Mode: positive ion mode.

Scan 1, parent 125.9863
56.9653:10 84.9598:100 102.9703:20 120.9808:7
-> Reads as calcium adduct ion (CaC3H4NO2+). (p = 0.65). Retention 211 s.

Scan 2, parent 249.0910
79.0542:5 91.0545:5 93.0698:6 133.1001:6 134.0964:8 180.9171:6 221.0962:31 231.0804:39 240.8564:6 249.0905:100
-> Ion C17H13O2+, likely [M+H]+ of C17H12O2; structure open. (p = 0.82). Retention 196 s.
Peak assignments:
m/z 249.0905 precursor
m/z 231.0804 C17H11O+ (loss of H2O)
m/z 221.0962 C16H13O+ (loss of CO)
m/z 91.0545 C7H7+
m/z 79.0542 C6H7+

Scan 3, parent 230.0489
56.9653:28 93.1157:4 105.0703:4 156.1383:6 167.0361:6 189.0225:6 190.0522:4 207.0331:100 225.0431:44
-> Reads as siloxane background ion. (p = 0.95). Retention 217 s.

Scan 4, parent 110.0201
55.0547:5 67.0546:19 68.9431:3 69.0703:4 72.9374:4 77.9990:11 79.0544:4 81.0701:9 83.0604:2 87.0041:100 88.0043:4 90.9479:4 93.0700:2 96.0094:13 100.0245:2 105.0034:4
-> Reads as magnesium adduct ion (MgC2H4N3O+). A better scan would help confirm this. (p = 0.90). Retention 213 s.

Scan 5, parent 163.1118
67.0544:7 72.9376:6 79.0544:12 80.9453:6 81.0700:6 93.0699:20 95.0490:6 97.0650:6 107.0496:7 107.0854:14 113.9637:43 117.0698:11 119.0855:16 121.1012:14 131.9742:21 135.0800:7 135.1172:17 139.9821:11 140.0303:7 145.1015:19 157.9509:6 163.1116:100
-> Composition C11H15O+; not identified further. (p = 1.00). Retention 210 s.
Peak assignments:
m/z 163.1116 precursor
m/z 145.1015 C11H13+ (loss of H2O)
m/z 135.1172 C10H15+ (loss of CO)
m/z 135.0800 C9H11O+ (loss of C2H4)
m/z 121.1012 C9H13+ (loss of C2H2O)
m/z 119.0855 C9H11+ (loss of C2H4O)
m/z 117.0698 C9H9+ (loss of C2H6O)
m/z 107.0854 C8H11+ (loss of C3H4O)
m/z 107.0496 C7H7O+ (loss of C4H8)
m/z 97.0650 C6H9O+ (loss of C5H6)
m/z 95.0490 C6H7O+ (loss of C5H8)
m/z 93.0699 C7H9+ (loss of C4H6O)
m/z 81.0700 C6H9+ (loss of C5H6O)
m/z 79.0544 C6H7+ (loss of C5H8O)
m/z 67.0544 C5H7+ (loss of C6H8O)

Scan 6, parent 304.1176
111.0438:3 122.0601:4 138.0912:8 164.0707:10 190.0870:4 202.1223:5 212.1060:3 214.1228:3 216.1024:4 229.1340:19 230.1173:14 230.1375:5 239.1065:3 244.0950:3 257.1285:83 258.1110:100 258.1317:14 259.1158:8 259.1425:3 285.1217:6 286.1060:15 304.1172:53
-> Neutral losses: H2O to 286.1060, CH2O2 to 258.1110, C2H2O3 to 230.1173. By mass alone: 138.0912 C8H12NO+. Retention 199 s.

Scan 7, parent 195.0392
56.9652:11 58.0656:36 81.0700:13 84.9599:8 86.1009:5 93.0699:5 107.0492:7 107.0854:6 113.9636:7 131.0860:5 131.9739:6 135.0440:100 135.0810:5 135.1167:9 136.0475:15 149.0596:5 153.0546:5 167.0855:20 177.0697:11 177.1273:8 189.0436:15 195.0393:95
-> No annotation. Retention 215 s.

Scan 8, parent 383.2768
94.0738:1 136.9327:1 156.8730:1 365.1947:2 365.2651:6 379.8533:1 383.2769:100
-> Ion formula probably C20H40NaO5+. A better scan would help confirm this. Retention 218 s.

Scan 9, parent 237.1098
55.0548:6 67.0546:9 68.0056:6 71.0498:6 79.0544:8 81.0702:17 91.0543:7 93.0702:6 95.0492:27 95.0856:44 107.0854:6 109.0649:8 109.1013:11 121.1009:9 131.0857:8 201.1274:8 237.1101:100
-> Ion formula probably C11H18NaO4+. (p = 0.52). Retention 211 s.
Peak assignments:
m/z 237.1101 precursor
m/z 131.0857 C10H11+
m/z 121.1009 C9H13+
m/z 109.1013 C8H13+
m/z 109.0649 C7H9O+
m/z 107.0854 C8H11+
m/z 95.0856 C7H11+
m/z 95.0492 C6H7O+
m/z 93.0702 C7H9+
m/z 91.0543 C7H7+
m/z 81.0702 C6H9+
m/z 79.0544 C6H7+
m/z 71.0498 C4H7O+
m/z 67.0546 C5H7+
m/z 55.0548 C4H7+

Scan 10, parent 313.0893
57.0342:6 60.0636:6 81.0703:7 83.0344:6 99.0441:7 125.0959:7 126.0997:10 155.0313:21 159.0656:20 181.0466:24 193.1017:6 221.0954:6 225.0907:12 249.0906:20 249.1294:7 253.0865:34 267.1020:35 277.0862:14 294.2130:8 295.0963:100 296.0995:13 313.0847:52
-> Neutral losses: C5H8O4 to 181.0466. By mass alone: 159.0656 C7H11O4+, 125.0959 C8H13O+, 99.0441 C5H7O2+, 81.0703 C6H9+. Retention 210 s.

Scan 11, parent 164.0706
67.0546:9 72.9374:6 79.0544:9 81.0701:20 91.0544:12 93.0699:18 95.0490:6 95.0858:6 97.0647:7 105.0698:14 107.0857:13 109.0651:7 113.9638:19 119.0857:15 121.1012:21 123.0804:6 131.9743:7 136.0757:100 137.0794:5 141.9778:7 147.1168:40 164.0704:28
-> Ion formula probably C9H10NO2+. (p = 0.74). Retention 200 s.
Peak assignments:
m/z 164.0704 precursor
m/z 136.0757 C8H10NO+ (loss of CO)
m/z 109.0651 C7H9O+ (loss of C2HNO)
m/z 105.0698 C8H9+ (loss of CHNO2)
m/z 97.0647 C6H9O+ (loss of C3HNO)
m/z 95.0490 C6H7O+ (loss of C3H3NO)
m/z 93.0699 C7H9+ (loss of C2HNO2)
m/z 91.0544 C7H7+ (loss of C2H3NO2)
m/z 81.0701 C6H9+ (loss of C3HNO2)
m/z 79.0544 C6H7+ (loss of C3H3NO2)
m/z 67.0546 C5H7+ (loss of C4H3NO2)

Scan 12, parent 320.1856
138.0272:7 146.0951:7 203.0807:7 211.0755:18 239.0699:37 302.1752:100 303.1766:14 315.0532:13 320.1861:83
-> Ion C18H26NO4+, likely [M+H]+ of C18H25NO4; structure open. (p = 0.73). Retention 201 s.
Peak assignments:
m/z 320.1861 precursor
m/z 302.1752 C18H24NO3+ (loss of H2O)

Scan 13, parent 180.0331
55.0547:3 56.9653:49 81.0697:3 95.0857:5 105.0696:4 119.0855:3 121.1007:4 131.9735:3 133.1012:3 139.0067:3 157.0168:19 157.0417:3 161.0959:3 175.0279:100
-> Reads as calcium adduct ion (CaC7H10NO2+). (p = 0.60). Retention 194 s.

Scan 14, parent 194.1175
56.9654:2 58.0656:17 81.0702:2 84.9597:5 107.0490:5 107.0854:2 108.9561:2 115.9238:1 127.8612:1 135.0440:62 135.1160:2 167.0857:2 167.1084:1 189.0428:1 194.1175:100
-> Tentatively (4-carboxyphenyl)methyl-trimethylazanium, C[N+](C)(C)Cc1ccc(C(=O)O)cc1 (C11H16NO2, [M]+). (p = 0.56). Retention 218 s.
Chance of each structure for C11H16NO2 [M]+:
(4-carboxyphenyl)methyl-trimethylazanium, C[N+](C)(C)Cc1ccc(C(=O)O)cc1 (0.56)
(3-carboxyphenyl)methyl-trimethylazanium, C[N+](C)(C)Cc1cccc(C(=O)O)c1 (0.06)
other (0.38)
Peak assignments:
m/z 194.1175 precursor
m/z 135.0440 C8H7O2+ (loss of C3H9N)
m/z 107.0490 C7H7O+ (loss of C4H9NO)
m/z 58.0656 C3H8N+

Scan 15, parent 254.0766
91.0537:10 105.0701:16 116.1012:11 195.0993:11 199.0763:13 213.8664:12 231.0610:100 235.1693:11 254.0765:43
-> By mass alone: 91.0537 C7H7+. Retention 217 s.

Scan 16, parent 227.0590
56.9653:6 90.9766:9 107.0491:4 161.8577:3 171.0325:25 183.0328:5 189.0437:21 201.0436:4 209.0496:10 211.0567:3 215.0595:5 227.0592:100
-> Reads as metal adduct ion. A better scan would help confirm this. (p = 0.95). Retention 194 s.

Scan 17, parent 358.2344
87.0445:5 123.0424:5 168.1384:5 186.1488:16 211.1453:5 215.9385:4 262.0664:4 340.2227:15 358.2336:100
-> Ion formula probably C17H32N3O5+. A better scan would help confirm this. (p = 0.78). Retention 201 s.
Peak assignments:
m/z 358.2336 precursor
m/z 340.2227 C17H30N3O4+ (loss of H2O)
m/z 186.1488 C10H20NO2+
m/z 168.1384 C10H18NO+
m/z 123.0424 C5H5N3O+•
m/z 87.0445 C4H7O2+

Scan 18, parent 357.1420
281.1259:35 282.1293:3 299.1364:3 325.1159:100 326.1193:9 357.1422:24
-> Ion C17H22N2NaO5+, likely [M+Na]+ of C17H22N2O5; structure open. Likely class: Carboxylic acids and derivatives. (p = 0.80). Retention 215 s.
Peak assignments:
m/z 357.1422 precursor
m/z 325.1159 C16H18N2NaO4+ (loss of CH4O)
m/z 281.1259 C15H18N2NaO2+ (loss of C2H4O3)

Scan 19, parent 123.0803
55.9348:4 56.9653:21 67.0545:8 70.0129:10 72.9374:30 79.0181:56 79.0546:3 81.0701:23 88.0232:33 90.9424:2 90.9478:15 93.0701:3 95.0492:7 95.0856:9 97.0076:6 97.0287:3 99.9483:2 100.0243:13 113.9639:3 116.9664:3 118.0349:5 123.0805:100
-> Ion C8H11O+, likely [M+H]+ of C8H10O; structure open. Retention 214 s.

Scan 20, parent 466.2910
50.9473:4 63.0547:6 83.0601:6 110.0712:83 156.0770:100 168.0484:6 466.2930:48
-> Ion formula probably C24H40N3O6+. Likely class: Carboxylic acids and derivatives. (p = 0.64). Retention 205 s.
Peak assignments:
m/z 466.2930 precursor
m/z 156.0770 C6H10N3O2+
m/z 110.0712 C5H8N3+
m/z 83.0601 C4H7N2+

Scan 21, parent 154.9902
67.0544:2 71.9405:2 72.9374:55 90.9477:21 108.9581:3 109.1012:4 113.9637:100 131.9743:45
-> Reads as inorganic or metal-containing ion. (p = 0.80). Retention 207 s.

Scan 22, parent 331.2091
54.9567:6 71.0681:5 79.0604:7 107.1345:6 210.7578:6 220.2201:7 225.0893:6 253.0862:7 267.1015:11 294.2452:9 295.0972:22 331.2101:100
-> Composition C15H32NaO6+; not identified further. Another ion of the same compound would help confirm this. Retention 206 s.

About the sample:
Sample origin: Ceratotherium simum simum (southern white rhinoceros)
Mass spectrometer: Q Exactive
Latitude and longitude as deposited: 32.88 N, 117.23 W
Method: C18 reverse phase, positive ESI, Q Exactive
Extract: methanol-water (1:1)
Material: feces
Health: healthy
Setting: zoo
Sex: female
Dataset: SD Zoo - Rhino fecal samples 2019
Tags: Rhino, fecal
